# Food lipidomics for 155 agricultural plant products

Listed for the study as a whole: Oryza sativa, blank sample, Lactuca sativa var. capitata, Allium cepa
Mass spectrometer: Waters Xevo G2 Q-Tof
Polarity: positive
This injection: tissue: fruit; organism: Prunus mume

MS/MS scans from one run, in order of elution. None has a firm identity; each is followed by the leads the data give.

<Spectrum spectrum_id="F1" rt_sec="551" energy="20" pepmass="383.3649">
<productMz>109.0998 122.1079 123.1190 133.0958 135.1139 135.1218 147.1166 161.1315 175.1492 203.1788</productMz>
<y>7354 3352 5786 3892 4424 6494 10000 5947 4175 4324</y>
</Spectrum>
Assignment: Ion formula probably C28H47+. A better scan would help confirm this. Much of the strong signal is not assigned to this ion.

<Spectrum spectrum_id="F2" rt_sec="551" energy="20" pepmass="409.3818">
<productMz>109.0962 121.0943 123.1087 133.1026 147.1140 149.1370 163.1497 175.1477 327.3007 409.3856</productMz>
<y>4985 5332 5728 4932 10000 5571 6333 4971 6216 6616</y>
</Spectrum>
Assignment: Formula: undetermined. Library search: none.

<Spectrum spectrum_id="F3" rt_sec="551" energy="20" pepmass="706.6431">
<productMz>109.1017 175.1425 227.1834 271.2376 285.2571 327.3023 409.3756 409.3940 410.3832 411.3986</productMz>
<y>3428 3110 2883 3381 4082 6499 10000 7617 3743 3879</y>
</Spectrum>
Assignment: Ion formula probably C48H84NO2+.

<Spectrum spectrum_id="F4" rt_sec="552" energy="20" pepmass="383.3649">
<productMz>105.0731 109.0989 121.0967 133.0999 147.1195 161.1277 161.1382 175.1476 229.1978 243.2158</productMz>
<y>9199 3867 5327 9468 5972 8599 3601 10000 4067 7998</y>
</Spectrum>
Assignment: Fragments with one fitting formula: 121.0967 C4H13N2O2+. Formula: undetermined. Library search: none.

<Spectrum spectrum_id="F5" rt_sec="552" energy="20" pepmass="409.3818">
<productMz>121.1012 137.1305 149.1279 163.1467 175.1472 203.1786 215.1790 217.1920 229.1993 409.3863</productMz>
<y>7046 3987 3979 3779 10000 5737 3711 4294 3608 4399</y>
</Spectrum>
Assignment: Ion formula C30H49+; adduct and structure open. Much of the strong signal is not assigned to this ion.

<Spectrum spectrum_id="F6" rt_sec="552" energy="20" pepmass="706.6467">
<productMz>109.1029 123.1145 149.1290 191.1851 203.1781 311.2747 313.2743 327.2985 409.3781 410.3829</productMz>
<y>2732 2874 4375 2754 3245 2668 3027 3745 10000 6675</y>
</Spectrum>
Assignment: Ion C48H84NO2+, likely [M+NH4]+ of C48H80O2; structure open. Much of the strong signal is not assigned to this ion.

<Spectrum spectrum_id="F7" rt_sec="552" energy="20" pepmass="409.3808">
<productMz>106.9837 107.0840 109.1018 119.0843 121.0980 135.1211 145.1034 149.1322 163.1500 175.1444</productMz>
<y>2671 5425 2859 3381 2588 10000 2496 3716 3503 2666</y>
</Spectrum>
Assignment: Ion formula C30H49+; adduct and structure open. A better scan would help confirm this. Much of the strong signal is not assigned to this ion.

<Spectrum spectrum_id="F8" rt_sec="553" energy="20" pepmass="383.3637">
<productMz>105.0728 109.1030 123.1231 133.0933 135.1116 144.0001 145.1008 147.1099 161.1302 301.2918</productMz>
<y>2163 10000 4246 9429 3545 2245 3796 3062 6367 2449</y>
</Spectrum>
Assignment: Ion formula probably C28H47+. A better scan would help confirm this. Much of the strong signal is not assigned to this ion.

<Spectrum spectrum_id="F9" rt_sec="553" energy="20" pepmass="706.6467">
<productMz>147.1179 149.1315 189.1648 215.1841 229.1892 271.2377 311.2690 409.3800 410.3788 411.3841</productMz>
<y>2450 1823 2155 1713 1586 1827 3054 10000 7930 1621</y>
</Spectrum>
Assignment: Ion formula probably C48H84NO2+. A better scan would help confirm this.

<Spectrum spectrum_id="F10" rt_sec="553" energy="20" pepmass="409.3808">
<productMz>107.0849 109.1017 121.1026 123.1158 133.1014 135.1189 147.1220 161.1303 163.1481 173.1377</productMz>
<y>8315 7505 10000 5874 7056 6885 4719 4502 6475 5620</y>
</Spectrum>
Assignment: Ion formula C30H49+; adduct and structure open. Much of the strong signal is not assigned to this ion.

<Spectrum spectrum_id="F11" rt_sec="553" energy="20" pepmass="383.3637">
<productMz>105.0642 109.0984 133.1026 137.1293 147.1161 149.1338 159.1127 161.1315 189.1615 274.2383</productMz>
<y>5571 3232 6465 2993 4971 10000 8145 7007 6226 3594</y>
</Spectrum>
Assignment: Ion formula probably C28H47+. A better scan would help confirm this. Much of the strong signal is not assigned to this ion.

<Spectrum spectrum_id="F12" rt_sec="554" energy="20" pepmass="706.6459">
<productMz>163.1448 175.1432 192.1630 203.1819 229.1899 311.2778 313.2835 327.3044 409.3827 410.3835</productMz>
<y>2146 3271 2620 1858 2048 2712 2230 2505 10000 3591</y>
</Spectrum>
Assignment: Ion formula probably C48H84NO2+. A better scan would help confirm this. Much of the strong signal is not assigned to this ion.

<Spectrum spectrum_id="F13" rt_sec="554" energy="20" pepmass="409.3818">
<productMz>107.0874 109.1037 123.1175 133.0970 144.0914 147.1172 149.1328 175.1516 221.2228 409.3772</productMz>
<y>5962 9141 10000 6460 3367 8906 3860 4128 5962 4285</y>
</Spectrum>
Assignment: Ion formula probably C30H49+. Much of the strong signal is not assigned to this ion.

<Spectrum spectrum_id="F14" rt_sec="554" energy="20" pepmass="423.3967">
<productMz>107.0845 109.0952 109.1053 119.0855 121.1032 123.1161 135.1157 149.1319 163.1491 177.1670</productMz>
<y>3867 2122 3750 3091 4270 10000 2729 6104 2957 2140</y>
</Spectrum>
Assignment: Ion formula probably C31H51+.

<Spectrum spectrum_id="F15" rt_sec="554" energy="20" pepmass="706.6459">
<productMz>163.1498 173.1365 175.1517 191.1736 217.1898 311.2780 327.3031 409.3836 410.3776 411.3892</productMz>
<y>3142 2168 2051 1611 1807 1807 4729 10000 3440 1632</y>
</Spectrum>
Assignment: Ion formula probably C48H84NO2+. A better scan would help confirm this.
